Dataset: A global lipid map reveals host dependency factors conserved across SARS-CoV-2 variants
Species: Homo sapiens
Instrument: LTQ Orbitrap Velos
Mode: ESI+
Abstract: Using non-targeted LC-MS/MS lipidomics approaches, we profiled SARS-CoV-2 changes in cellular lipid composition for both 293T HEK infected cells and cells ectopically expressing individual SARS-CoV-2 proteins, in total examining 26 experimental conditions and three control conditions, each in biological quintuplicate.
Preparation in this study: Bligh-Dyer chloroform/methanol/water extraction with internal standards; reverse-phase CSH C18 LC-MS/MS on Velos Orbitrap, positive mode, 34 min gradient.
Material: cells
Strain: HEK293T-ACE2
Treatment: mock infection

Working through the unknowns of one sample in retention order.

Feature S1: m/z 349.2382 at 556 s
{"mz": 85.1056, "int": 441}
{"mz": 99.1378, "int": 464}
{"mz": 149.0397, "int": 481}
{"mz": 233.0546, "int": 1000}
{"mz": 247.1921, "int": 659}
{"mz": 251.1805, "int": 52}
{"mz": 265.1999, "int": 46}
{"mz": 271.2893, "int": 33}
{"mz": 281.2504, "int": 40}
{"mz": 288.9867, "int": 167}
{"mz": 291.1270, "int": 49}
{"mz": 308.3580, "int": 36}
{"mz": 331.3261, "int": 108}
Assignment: Best ion formula, uncertain: C21H33O4+. Much of the strong signal is not assigned to this ion.

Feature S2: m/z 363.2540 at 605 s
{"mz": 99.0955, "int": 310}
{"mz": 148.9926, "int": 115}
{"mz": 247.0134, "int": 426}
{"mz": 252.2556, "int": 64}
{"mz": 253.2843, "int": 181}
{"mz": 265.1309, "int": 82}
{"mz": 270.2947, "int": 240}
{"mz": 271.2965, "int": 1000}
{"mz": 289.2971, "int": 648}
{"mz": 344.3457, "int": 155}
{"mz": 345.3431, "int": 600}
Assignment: Ion formula C22H35O4+; adduct and structure open. A better scan would help confirm this. Much of the strong signal is not assigned to this ion.

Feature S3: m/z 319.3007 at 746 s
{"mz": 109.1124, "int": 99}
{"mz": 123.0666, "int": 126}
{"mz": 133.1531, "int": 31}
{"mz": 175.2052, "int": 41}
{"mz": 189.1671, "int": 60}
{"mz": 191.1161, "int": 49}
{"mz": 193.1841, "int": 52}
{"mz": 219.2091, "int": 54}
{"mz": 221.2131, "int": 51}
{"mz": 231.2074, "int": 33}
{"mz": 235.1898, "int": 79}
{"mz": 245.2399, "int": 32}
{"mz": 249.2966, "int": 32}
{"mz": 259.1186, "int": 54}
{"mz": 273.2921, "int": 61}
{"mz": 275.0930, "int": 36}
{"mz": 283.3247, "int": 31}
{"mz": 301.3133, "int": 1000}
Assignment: Ion formula C22H39O+; adduct and structure open. A better scan would help confirm this. Much of the strong signal is not assigned to this ion.

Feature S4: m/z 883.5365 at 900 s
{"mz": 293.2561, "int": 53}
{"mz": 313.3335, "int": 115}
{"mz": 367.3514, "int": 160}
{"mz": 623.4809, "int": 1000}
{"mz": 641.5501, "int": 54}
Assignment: Probably PI 38:6, C47H79O13P, as [M+H]+. A better scan would help confirm this. (p = 0.87).
Peak assignments: 623.4809: C37H68O5P+; 641.5501: C42H73O4+

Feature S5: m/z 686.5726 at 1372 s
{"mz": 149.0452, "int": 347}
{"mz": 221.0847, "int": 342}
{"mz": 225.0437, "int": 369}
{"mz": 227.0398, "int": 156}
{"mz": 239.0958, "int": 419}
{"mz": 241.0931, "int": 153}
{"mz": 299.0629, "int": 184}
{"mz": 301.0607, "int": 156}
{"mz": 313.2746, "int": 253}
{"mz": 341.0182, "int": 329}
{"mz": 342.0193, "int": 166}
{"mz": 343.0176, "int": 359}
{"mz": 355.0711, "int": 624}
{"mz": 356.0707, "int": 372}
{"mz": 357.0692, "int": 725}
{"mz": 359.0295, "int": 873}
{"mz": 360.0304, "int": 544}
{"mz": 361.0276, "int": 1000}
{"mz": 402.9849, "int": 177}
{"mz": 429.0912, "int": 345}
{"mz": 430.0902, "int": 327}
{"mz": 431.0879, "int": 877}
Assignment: Ion formula C43H76NO5+; adduct and structure open.

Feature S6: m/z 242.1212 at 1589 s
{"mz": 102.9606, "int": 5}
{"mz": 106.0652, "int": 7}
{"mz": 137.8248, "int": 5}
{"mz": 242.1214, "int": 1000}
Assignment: Best ion formula, uncertain: C12H20NO2S+.

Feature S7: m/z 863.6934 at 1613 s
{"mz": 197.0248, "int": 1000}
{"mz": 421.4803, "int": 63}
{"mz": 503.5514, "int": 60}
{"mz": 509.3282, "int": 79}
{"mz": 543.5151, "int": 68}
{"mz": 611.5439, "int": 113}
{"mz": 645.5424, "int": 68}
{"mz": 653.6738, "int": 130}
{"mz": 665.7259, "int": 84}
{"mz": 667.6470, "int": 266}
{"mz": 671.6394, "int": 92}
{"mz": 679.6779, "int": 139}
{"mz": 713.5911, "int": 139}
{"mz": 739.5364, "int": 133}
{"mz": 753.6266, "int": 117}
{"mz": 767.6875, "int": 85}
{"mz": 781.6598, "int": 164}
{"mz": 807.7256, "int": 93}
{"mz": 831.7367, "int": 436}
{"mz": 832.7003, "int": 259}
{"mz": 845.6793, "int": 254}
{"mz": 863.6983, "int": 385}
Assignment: Best ion formula, uncertain: C59H91O4+.

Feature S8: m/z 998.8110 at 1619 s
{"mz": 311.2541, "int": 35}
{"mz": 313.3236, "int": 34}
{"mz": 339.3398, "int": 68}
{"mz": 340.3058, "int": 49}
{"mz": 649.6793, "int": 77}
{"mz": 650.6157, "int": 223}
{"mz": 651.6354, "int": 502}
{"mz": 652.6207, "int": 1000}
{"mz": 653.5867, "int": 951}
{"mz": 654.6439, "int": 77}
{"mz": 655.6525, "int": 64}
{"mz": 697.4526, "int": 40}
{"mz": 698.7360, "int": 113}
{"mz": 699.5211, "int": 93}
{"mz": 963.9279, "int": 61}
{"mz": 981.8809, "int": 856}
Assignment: Ion formula C65H106NO6+; adduct and structure open. The selected precursor is its M+2 isotope peak.
